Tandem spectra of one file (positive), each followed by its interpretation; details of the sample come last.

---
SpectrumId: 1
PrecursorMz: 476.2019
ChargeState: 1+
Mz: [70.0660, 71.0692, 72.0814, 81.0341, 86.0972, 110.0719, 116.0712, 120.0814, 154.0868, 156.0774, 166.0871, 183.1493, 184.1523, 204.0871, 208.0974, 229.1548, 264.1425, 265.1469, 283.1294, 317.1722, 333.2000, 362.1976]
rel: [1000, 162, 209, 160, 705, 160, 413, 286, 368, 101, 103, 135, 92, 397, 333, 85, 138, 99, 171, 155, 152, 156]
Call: By mass alone: 156.0774 C6H10N3O2+, 154.0868 C8H12NO2+, 120.0814 C8H10N+, 116.0712 C5H10NO2+, 110.0719 C5H8N3+, 86.0972 C5H12N+, 81.0341 C5H5O+, 72.0814 C4H10N+, 70.0660 C4H8N+. Tentative formulas, best first: C23H30N3O8+ (score 0.18, explains 84%). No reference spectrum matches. RT 8.6 min.

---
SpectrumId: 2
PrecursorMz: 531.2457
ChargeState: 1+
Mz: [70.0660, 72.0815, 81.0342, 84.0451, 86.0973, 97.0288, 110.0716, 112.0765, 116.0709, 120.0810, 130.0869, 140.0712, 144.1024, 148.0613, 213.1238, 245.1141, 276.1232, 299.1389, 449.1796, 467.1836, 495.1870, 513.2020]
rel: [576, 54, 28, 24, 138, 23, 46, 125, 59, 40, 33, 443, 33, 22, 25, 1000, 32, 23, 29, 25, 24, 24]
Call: By mass alone: 140.0712 C7H10NO2+, 116.0709 C5H10NO2+, 112.0765 C6H10NO+, 86.0973 C5H12N+, 72.0815 C4H10N+, 70.0660 C4H8N+. No confident formula. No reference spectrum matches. RT 8.6 min.

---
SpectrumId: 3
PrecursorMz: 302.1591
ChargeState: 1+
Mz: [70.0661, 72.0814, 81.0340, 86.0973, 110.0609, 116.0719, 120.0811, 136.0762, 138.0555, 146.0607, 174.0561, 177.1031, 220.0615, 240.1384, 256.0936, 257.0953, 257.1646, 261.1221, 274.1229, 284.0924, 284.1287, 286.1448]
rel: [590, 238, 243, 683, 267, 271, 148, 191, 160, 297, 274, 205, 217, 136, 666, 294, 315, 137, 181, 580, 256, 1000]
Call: Tentative composition C14H24NO6+. This scan alone may not settle the call. RT 8.6 min.

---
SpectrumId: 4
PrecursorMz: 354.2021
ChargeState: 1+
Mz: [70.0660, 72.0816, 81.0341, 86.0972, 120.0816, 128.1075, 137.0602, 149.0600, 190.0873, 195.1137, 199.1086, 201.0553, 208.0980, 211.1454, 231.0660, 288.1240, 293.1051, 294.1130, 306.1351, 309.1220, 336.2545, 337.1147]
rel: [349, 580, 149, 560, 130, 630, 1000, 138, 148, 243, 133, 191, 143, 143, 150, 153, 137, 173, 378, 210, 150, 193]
ion: ["C4H8N+", "C4H10N+", "C5H5O+", "C5H12N+", "C8H10N+", "C7H14NO+", "C8H9O2+", "C9H9O2+", "C11H12NO2+", "C10H15N2O2+", "C9H15N2O3+", null, "C11H14NO3+", "C11H19N2O2+", null, null, null, null, null, null, null, null]
Call: Tentative composition C17H28N3O5+. The call may need more than this one scan. Estimated probability 0.61. RT 8.6 min.

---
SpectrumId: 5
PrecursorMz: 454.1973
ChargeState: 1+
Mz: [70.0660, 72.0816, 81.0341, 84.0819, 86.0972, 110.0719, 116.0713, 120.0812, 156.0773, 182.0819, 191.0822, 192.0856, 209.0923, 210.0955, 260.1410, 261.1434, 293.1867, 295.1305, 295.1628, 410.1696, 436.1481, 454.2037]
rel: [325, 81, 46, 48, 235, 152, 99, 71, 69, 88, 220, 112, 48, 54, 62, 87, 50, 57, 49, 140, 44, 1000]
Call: By mass alone: 156.0773 C6H10N3O2+, 120.0812 C8H10N+, 116.0713 C5H10NO2+, 110.0719 C5H8N3+, 86.0972 C5H12N+, 81.0341 C5H5O+, 72.0816 C4H10N+, 70.0660 C4H8N+. Tentative formulas, best first: C16H32N5O8S+ (score 0.13, explains 90%). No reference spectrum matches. RT 8.6 min.

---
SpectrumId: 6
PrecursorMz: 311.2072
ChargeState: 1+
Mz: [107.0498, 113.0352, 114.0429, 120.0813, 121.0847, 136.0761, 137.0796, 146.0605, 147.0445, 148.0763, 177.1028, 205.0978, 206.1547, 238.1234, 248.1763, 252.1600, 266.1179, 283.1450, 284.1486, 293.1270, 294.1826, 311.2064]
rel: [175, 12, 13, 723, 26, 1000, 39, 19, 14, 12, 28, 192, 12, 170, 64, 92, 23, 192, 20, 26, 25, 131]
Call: Tentative formulas, best first: C15H27N4O3+ (score 0.72, explains 70%). If right, neutral C15H26N4O3, [M+H]+. If C15H27N4O3+: peaks explained: 252.1600 C14H22NO3+, 248.1763 C14H22N3O+, 136.0761 C8H10NO+, 120.0813 C8H10N+, 107.0498 C7H7O+. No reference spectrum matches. RT 8.6 min.

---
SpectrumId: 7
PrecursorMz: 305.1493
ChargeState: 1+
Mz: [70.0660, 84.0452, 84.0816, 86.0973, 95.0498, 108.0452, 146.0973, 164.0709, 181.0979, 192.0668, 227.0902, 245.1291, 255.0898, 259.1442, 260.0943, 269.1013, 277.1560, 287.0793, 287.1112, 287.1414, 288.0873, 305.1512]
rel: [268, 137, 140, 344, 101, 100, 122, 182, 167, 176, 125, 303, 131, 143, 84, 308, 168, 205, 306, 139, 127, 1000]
ion: ["C4H8N+", "C4H6NO+", "C5H10N+", "C5H12N+", "C6H7O+", "C6H6NO+", "C10H12N+", "C9H10NO2+", "C9H13N2O2+", "C10H10NO3+", null, "C14H17N2O2+ (loss of C2H4O2)", "C15H13NO3+•", null, null, null, "C15H21N2O3+ (loss of CO)", null, null, "C16H19N2O3+ (loss of H2O)", null, "C16H21N2O4+ precursor"]
Call: Tentative composition C16H21N2O4+. Estimated probability 0.72. RT 8.6 min.

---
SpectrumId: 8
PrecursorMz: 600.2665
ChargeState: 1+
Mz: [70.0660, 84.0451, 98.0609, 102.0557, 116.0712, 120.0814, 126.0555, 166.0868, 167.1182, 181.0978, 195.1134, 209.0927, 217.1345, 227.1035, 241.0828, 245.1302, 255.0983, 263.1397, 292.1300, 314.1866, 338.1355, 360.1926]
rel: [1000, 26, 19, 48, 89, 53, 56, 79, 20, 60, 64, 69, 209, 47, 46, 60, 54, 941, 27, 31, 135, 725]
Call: By mass alone: 126.0555 C6H8NO2+, 120.0814 C8H10N+, 116.0712 C5H10NO2+, 70.0660 C4H8N+. No confident formula. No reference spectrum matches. RT 8.6 min.

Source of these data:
Source given for the study: cereal vinegar sediment (food)
MS platform: Q Exactive HF-X
Method: positive mode, HSS T3, Q Exactive HF-X
Extract: 80% methanol
Material: cereal vinegar sediment
Study: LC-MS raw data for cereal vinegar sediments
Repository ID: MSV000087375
